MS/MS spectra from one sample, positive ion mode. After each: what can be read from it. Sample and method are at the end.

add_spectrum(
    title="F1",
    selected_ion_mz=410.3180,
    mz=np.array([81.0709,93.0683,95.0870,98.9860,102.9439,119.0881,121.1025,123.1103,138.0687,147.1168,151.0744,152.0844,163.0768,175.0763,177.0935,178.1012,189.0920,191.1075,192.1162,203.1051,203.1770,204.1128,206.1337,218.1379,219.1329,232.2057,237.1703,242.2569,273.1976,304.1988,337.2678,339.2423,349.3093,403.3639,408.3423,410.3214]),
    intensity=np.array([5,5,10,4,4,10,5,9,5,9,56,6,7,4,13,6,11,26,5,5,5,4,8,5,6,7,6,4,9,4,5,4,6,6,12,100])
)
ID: Fragments with one fitting formula: 147.1168 C11H15+, 121.1025 C9H13+, 95.0870 C7H11+, 81.0709 C6H9+. Retention 507 s.

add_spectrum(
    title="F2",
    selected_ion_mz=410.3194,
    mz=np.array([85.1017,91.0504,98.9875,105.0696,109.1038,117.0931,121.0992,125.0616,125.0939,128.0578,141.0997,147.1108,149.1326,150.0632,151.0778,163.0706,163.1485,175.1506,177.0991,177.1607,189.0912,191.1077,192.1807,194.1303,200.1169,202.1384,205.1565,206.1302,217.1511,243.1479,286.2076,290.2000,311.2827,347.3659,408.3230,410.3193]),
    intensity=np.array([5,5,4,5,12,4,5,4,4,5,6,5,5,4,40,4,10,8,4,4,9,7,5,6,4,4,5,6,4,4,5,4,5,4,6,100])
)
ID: Fragments with one fitting formula: 163.1485 C12H19+, 149.1326 C11H17+, 105.0696 C8H9+, 85.1017 C6H13+. Retention 509 s.

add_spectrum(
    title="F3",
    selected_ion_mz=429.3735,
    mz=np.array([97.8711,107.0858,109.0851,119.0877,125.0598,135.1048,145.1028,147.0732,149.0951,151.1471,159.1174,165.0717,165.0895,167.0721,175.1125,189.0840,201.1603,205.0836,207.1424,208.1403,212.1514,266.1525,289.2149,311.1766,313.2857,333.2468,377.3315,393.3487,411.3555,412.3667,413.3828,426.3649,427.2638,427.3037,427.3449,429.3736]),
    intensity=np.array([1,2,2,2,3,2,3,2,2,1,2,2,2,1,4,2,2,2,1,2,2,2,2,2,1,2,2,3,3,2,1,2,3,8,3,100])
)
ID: Composition C29H49O2+; not identified further. A better scan would help confirm this. Retention 512 s.

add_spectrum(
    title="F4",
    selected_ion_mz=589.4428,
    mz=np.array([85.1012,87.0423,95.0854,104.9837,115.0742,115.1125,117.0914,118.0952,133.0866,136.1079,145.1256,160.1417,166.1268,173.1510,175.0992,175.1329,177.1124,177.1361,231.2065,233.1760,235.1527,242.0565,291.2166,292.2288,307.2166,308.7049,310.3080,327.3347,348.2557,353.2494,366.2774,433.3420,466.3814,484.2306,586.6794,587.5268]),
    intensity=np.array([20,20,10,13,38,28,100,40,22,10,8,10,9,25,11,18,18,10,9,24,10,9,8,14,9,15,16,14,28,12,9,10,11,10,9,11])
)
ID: Tentative composition C36H61O6+. A better scan would help confirm this. Retention 516 s.

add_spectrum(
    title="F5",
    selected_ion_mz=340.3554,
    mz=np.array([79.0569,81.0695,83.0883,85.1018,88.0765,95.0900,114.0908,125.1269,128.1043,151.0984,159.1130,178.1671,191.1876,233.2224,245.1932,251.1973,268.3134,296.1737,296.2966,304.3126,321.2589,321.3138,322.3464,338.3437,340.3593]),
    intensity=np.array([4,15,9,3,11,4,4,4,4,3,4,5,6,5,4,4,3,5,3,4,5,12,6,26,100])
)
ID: Tentative composition C22H46NO+. A better scan would help confirm this. Retention 517 s.

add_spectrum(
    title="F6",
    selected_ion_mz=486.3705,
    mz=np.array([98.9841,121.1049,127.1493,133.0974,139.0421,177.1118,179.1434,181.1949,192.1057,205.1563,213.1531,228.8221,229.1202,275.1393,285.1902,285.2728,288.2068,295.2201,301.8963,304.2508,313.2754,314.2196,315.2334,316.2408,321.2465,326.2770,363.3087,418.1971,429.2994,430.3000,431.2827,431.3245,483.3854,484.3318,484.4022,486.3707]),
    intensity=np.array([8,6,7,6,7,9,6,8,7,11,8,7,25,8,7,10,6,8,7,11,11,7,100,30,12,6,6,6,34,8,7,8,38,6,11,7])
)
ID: Fragments with one fitting formula: 127.1493 C9H19+. Retention 519 s.

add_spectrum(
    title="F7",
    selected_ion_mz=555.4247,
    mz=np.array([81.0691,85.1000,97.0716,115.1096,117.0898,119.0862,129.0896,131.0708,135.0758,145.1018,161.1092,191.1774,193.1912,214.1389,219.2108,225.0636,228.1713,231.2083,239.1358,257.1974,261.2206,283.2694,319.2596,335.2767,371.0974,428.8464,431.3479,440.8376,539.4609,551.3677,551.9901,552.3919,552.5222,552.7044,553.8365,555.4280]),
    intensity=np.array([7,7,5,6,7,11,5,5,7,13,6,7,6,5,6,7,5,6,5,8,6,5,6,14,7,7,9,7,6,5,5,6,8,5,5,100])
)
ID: Composition C30H60NaO7+; not identified further. A better scan would help confirm this. Retention 520 s.

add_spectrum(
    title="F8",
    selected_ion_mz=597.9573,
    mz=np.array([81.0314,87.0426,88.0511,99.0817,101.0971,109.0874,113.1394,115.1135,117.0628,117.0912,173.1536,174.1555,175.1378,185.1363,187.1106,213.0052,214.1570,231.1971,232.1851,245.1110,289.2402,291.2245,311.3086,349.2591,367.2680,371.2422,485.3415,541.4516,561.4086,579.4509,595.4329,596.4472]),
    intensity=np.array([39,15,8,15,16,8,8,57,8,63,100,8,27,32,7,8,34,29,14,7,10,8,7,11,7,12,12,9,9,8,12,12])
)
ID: Fragments with one fitting formula: 101.0971 C6H13O+, 99.0817 C6H11O+. Retention 520 s.

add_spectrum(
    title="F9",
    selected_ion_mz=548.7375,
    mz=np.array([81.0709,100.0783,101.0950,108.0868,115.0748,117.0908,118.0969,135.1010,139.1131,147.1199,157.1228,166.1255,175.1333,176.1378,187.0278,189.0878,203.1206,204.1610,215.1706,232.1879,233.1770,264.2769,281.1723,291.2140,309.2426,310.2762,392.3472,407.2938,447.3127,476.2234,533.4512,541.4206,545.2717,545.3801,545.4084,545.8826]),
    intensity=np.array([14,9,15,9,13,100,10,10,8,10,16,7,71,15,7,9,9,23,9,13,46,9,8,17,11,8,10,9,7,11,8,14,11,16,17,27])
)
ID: Fragments with one fitting formula: 139.1131 C9H15O+, 81.0709 C6H9+. Retention 528 s.

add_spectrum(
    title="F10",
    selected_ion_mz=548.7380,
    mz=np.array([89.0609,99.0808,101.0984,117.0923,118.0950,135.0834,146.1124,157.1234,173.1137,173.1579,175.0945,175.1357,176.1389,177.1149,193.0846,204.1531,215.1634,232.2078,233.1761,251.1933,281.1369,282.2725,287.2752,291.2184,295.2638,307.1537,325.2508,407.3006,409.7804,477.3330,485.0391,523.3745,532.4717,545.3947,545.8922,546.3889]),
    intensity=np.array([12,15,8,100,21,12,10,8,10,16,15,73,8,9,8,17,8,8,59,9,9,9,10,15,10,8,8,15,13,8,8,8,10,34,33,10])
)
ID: Fragments with one fitting formula: 157.1234 C9H17O2+, 117.0923 C6H13O2+, 89.0609 C4H9O2+. Retention 529 s.

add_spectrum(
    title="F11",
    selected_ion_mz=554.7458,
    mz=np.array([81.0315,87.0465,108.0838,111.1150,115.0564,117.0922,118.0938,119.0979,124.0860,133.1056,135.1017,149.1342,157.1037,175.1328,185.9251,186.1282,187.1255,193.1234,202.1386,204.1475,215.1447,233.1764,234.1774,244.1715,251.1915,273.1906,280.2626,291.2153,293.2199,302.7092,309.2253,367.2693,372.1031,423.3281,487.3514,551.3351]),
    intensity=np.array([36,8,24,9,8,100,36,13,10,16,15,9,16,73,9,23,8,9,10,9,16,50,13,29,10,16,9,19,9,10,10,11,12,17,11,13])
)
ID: Fragments with one fitting formula: 135.1017 C6H15O3+, 117.0922 C6H13O2+. Retention 531 s.

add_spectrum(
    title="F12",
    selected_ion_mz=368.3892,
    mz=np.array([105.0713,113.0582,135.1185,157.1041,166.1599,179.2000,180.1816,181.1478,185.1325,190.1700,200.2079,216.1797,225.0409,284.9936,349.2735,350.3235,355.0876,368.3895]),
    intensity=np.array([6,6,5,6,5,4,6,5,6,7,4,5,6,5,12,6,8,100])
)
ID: Tentative composition C24H50NO+. A better scan would help confirm this. Retention 531 s.

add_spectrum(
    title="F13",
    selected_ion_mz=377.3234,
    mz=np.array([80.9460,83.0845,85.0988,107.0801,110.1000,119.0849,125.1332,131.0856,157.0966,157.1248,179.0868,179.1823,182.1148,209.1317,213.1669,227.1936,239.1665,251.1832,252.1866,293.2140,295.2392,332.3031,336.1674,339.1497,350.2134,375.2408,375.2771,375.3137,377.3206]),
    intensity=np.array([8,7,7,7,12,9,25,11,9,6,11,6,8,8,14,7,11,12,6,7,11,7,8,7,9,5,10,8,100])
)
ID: Losses from the precursor: CH3NO to 332.3031. Fragments with one fitting formula: 131.0856 C10H11+, 125.1332 C9H17+. Retention 536 s.

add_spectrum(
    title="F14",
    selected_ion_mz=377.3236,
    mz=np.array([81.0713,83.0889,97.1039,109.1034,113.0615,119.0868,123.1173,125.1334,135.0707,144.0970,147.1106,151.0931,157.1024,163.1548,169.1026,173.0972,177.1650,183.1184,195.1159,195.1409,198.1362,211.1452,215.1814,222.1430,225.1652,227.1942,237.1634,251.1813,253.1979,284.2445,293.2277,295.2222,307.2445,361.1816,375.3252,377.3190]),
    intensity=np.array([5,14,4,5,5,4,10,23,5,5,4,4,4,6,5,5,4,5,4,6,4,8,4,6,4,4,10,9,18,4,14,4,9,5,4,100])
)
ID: Fragments with one fitting formula: 169.1026 C13H13+, 157.1024 C12H13+, 125.1334 C9H17+, 123.1173 C9H15+, 119.0868 C9H11+. Retention 536 s.

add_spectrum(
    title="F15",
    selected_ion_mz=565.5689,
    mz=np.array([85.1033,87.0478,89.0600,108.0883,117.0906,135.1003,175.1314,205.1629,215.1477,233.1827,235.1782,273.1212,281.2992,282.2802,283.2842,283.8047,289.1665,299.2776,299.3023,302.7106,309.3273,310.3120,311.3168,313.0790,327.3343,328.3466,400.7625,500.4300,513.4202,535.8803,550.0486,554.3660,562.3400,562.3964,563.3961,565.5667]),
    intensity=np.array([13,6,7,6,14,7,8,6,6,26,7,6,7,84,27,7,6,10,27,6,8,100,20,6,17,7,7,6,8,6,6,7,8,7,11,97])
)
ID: [M+H]+ of C36H72N2O2; a weak lead is N-[2-(hexadecanoylamino)ethyl]octadecanamide, CCCCCCCCCCCCCCCCCC(=O)NCCNC(=O)CCCCCCCCCCCCCCC or something close to it. A better scan would help confirm this. Retention 537 s.
Ranked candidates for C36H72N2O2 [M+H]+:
- N-[2-(hexadecanoylamino)ethyl]octadecanamide, CCCCCCCCCCCCCCCCCC(=O)NCCNC(=O)CCCCCCCCCCCCCCC (0.69)
- not listed (0.31)
Assigned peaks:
- 117.0906 = C6H13O2+
- 282.2802 = C18H36NO+
- 309.3273 = C20H41N2+
- 310.3120 = C20H40NO+
- 565.5667 = C36H73N2O2+ (precursor)

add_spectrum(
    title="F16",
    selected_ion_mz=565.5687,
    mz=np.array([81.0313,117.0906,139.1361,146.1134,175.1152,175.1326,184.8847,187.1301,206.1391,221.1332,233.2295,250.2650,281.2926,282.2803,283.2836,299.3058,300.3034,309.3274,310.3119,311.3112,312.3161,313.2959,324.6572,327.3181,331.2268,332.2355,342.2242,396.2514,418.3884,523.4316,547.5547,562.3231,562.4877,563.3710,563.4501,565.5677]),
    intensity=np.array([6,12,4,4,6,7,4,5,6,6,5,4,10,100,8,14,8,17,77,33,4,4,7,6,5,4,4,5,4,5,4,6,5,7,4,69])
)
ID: [M+H]+ of C36H72N2O2; a weak lead is N-[2-(hexadecanoylamino)ethyl]octadecanamide, CCCCCCCCCCCCCCCCCC(=O)NCCNC(=O)CCCCCCCCCCCCCCC or something close to it. A better scan would help confirm this. Retention 537 s.
Ranked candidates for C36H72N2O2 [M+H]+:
- N-[2-(hexadecanoylamino)ethyl]octadecanamide, CCCCCCCCCCCCCCCCCC(=O)NCCNC(=O)CCCCCCCCCCCCCCC (0.69)
- not listed (0.31)
Assigned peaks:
- 117.0906 = C6H13O2+
- 282.2803 = C18H36NO+
- 299.3058 = C18H39N2O+
- 309.3274 = C20H41N2+
- 310.3119 = C20H40NO+
- 565.5677 = C36H73N2O2+ (precursor)

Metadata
Sample origin: Homo sapiens
Instrument: maXis
Study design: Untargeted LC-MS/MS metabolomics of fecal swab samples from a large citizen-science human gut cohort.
Material: feces
Clinical group: unhealthy (not otherwise specified)
Extract: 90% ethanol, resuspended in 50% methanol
Project: AmericanGut3K dataset
